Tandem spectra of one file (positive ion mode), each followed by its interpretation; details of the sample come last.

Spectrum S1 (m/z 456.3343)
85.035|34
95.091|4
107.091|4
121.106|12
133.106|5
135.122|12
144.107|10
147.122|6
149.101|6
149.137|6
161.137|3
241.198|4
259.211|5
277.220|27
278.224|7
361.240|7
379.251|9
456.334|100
Ion formula probably C25H46NO6+. tR 5.6 min.

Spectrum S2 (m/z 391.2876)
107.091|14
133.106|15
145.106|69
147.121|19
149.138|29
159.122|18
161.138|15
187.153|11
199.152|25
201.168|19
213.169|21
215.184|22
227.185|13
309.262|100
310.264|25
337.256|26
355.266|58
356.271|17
The ion is C24H39O4+. A better scan would help confirm this. Much of the strong signal is not assigned to this ion. tR 5.8 min.

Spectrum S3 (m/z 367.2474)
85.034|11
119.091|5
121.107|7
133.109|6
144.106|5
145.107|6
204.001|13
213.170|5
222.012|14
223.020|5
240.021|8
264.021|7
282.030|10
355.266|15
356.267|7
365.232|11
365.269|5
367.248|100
Ion formula probably C21H35O5+. A better scan would help confirm this. tR 5.9 min.

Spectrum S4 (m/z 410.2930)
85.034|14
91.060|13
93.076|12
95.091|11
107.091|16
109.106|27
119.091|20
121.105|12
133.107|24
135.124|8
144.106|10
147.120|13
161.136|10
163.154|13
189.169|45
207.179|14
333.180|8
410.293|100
Ion formula probably C23H40NO5+. A better scan would help confirm this. Much of the strong signal is not assigned to this ion. tR 5.6 min.

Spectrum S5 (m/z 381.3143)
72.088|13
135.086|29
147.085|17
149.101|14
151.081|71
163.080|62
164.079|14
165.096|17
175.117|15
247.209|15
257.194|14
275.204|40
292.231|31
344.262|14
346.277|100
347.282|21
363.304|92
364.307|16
Ion formula probably C22H41N2O3+. A better scan would help confirm this. Much of the strong signal is not assigned to this ion. tR 5.3 min.

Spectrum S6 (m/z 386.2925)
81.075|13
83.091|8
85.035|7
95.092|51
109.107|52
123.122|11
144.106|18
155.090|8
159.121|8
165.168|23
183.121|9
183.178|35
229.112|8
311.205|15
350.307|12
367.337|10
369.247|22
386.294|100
Ion formula probably C21H40NO5+. A better scan would help confirm this. Much of the strong signal is not assigned to this ion. tR 5.5 min.

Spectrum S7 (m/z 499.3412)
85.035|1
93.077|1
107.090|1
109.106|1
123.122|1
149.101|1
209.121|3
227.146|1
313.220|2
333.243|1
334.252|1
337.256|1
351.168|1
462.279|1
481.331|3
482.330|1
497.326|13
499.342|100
Ion formula probably C29H48NaO5+. A better scan would help confirm this. tR 5.6 min.

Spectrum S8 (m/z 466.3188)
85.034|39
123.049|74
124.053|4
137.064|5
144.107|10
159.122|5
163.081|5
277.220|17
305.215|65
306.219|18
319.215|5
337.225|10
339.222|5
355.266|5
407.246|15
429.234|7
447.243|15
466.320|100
C26H44NO6+; most likely C26H43NO6 as [M+H]+. No structure assigned. tR 5.3 min.

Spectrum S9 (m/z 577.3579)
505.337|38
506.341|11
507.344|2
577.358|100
C27H54NaO11+; most likely C27H54O11 as [M+Na]+. No structure assigned. Class: Organooxygen compounds. Another ion of the same compound would help confirm this. (p = 0.84). tR 5.4 min.

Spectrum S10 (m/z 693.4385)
351.252|1 "C19H36NaO4+"
367.247|1
621.419|11
622.423|3
623.420|1
693.440|100 "C33H66NaO13+ (precursor)"
[M+Na]+ of C33H66O13; probably CCCCCCCCCCOCCOCCOCCOCCOCCOCCOCCOCCOCCOCCOCCC(=O)O or a near isomer. (p = 0.71). tR 6.0 min.

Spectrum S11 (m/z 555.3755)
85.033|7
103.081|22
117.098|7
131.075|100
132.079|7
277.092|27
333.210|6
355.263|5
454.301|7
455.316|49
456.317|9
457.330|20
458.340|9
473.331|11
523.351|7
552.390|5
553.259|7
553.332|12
Ion formula probably C27H55O11+. Another ion of the same compound would help confirm this. Much of the strong signal is not assigned to this ion. tR 5.5 min.

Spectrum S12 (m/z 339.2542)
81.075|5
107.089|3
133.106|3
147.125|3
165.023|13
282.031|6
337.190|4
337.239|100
Ion formula probably C20H35O4+. Another ion of the same compound would help confirm this. tR 5.7 min.

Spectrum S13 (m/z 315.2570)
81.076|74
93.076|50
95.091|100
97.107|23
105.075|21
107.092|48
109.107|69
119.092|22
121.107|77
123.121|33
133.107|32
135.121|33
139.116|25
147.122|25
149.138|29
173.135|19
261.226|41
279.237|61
C18H35O4+; most likely C18H34O4 as [M+H]+. No structure assigned. Much of the strong signal is not assigned to this ion. tR 5.8 min.

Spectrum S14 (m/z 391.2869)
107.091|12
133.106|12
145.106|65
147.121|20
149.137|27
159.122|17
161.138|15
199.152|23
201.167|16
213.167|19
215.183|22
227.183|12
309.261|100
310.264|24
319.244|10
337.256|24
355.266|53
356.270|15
The ion is C24H39O4+. A better scan would help confirm this. Much of the strong signal is not assigned to this ion. tR 5.8 min.

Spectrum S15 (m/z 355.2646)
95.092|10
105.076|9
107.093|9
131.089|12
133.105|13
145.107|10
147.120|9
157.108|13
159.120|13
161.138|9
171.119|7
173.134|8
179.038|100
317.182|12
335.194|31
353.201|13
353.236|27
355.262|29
C24H35O2+; most likely C24H38O4 as [M+H-2H2O]+. No structure assigned. Much of the strong signal is not assigned to this ion. tR 5.2 min.

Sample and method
Organism: Mus musculus
MS platform: impact
Study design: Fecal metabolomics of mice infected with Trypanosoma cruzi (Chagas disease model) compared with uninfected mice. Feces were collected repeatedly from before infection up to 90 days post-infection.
Infection phase: post
Time: day 24 post-infection
Method: LC-MS C18 positive ESI, maXis Impact
Material: feces
Treatment: Trypanosoma cruzi infection (CL+Luc)
Extract: 50% methanol
Health: Chagas disease (infected)
Latitude and longitude as deposited: 32.84 N, 117.26 W
